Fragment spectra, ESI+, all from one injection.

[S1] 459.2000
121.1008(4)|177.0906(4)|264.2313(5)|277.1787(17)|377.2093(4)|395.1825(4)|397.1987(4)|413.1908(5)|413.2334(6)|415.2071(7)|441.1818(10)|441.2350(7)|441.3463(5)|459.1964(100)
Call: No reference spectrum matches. Formula: undetermined. Precursor loses CH2O2 + H2O to 395.1825. Low-mass fragments fit 121.1008 C9H13+. Elutes at 6.6 min.

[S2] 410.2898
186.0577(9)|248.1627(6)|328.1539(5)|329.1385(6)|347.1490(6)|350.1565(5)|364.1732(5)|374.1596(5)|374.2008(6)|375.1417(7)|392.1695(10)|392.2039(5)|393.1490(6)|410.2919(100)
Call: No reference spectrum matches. Formula: undetermined. Elutes at 5.0 min.

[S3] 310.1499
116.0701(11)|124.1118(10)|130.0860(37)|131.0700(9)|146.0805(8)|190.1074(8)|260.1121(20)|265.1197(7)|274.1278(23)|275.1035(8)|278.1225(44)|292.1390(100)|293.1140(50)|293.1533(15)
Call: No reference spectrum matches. Formula: undetermined. Precursor loses H2O to 292.1390, CH4O to 278.1225, 2 H2O to 274.1278, C6H12O6 to 130.0860. Low-mass fragments fit 131.0700 C6H11O3+, 130.0860 C6H12NO2+, 116.0701 C5H10NO2+. Elutes at 0.6 min.

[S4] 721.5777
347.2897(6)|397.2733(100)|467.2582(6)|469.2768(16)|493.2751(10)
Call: Tentative composition C42H82NaO5S+. This ion alone may not settle the call. (p = 0.60). Elutes at 11.8 min.

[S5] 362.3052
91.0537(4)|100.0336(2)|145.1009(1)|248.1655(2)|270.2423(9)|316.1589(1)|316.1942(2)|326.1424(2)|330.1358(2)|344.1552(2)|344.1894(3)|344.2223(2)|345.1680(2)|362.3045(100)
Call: The ion is C23H40NO2+. Elutes at 7.4 min.

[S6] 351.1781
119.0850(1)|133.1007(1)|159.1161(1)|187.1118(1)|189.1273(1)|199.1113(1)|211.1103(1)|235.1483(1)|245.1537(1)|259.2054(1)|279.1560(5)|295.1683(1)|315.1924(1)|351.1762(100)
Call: Tentative composition C17H28NaO6+. (p = 0.57). Elutes at 9.3 min.

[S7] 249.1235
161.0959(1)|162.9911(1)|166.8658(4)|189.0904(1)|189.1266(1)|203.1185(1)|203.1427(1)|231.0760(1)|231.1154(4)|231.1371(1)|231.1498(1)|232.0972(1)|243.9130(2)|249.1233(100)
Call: Tentative composition C13H17N2O3+. Elutes at 0.7 min.

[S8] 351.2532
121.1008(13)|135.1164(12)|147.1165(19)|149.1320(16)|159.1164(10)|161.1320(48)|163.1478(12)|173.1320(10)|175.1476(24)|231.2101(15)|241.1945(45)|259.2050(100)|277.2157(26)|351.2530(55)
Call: Likely the lipid MG 18:4 (C21H34O4, [M+H]+). (p = 0.73). Elutes at 8.2 min.

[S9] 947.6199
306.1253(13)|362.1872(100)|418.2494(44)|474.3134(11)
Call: Tentative composition C56H89N2O6P2+. This ion alone may not settle the call. (p = 0.66). Elutes at 10.8 min.

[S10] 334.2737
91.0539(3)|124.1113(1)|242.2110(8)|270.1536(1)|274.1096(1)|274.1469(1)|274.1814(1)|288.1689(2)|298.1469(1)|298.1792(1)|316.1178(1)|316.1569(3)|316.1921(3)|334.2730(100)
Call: Tentative composition C21H36NO2+. Elutes at 6.4 min.

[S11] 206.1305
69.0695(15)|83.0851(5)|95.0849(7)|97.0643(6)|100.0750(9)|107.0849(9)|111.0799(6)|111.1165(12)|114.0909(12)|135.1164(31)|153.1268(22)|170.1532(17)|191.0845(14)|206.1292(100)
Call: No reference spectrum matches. Formula: undetermined. Precursor loses HCl to 170.1532. Low-mass fragments fit 170.1532 C10H20NO+, 153.1268 C10H17O+, 135.1164 C10H15+. Elutes at 7.5 min.

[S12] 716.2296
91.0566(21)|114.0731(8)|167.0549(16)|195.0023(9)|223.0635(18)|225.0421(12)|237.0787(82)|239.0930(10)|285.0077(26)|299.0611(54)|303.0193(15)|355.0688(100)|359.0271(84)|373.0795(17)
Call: Reads as siloxane background ion. (p = 0.95). Elutes at 12.1 min.

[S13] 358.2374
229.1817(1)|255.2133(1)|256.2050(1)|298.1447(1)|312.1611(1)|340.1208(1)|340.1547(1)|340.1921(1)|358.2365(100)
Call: Tentative composition C22H32NO3+. This scan alone may not settle the call. Elutes at 5.9 min.

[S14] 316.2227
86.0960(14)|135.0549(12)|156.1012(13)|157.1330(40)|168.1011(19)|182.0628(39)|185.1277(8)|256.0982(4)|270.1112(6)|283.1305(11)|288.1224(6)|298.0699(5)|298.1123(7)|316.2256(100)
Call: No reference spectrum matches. Formula: undetermined. Low-mass fragments fit 157.1330 C8H17N2O+, 156.1012 C8H14NO2+, 86.0960 C5H12N+. Possible markers: 86.0960 (leucine or isoleucine immonium). Elutes at 3.7 min.

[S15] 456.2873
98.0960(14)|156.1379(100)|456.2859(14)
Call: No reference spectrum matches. Ranked ion formulas (unconfirmed): C24H43NO5P+ (100% of fragment height). Low-mass fragments fit 156.1379 C9H18NO+, 98.0960 C6H12N+. Elutes at 10.5 min.

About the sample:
Source given for the study: environmental samples
MS platform: LTQ Orbitrap Elite
Preparation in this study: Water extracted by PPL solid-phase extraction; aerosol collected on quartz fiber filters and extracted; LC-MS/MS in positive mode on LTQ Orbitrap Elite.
This injection: extract: PPL solid-phase extraction; method: LC-MS/MS positive mode, LTQ Orbitrap Elite; material: seawater or river water; latitude and longitude as deposited: 32.87 N, 117.26 W; setting: pier ocean water
Data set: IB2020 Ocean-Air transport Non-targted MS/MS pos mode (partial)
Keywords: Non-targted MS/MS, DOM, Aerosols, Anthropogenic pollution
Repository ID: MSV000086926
